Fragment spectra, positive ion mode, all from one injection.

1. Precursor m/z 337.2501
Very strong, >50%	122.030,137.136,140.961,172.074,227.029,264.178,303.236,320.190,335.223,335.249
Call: Ion formula C22H34NaO+; adduct and structure open. Another ion of the same compound would help confirm this. tR 7.5 min.

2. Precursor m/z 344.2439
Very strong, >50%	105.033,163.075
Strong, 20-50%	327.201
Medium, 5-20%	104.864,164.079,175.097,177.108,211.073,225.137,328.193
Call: Ion formula probably C18H34NO5+. tR 2.3 min.
Peak formulas, by exact mass: 175.097 = C8H15O4+; 163.075 = C10H11O2+; 105.033 = C7H5O+

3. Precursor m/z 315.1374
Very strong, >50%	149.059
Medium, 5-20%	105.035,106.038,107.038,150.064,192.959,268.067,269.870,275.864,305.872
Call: Ion formula probably C16H24ClO4+. Another ion of the same compound would help confirm this. tR 10.0 min.
Peak formulas, by exact mass: 149.059 = C9H9O2+; 105.035 = C7H5O+

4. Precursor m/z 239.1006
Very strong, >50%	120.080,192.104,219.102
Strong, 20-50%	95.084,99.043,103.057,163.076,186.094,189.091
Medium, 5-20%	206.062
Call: Ion formula probably C11H15N2O4+. A better scan would help confirm this. tR 2.7 min.

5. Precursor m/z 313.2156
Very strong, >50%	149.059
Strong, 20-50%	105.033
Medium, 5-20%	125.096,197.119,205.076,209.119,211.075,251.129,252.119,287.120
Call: Ion formula probably C21H29O2+. tR 3.8 min.
Peak formulas, by exact mass: 149.059 = C9H9O2+; 125.096 = C8H13O+; 105.033 = C7H5O+

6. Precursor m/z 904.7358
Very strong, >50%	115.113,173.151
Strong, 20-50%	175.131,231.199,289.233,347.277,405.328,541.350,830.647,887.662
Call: Ion formula probably C58H98NO6+. tR 7.9 min.
Peak formulas, by exact mass: 541.350 = C33H49O6+; 347.277 = C19H39O5+; 289.233 = C16H33O4+; 175.131 = C9H19O3+; 173.151 = C10H21O2+; 115.113 = C7H15O+

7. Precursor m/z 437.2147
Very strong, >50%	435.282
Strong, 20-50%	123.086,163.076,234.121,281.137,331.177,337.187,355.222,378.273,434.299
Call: Ion formula probably C27H30N2NaO2+. Another ion of the same compound would help confirm this. tR 5.1 min.

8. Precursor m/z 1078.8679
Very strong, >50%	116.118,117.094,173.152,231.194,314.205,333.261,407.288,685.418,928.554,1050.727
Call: Ion formula probably C71H116NO6+. tR 8.5 min.
Peak formulas, by exact mass: 407.288 = C28H39O2+; 333.261 = C18H37O5+; 231.194 = C13H27O3+; 173.152 = C10H21O2+

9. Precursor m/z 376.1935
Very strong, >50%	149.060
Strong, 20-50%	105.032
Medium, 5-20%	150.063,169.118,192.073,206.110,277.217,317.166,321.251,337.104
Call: C17H30NO8+; most likely C17H26O8 as [M+NH4]+. No structure assigned. Class: Benzene and substituted derivatives. A better scan would help confirm this. tR 5.4 min.
Peak formulas, by exact mass: 149.060 = C9H9O2+; 105.032 = C7H5O+

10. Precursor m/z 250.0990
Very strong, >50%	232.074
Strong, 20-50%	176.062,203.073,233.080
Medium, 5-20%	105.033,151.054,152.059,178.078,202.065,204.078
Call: Reads as metal adduct ion. tR 7.3 min.

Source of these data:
Species: Homo sapiens
MS platform: maXis
Preparation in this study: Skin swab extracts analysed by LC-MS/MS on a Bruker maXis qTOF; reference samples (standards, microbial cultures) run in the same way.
Material: skin swab
Data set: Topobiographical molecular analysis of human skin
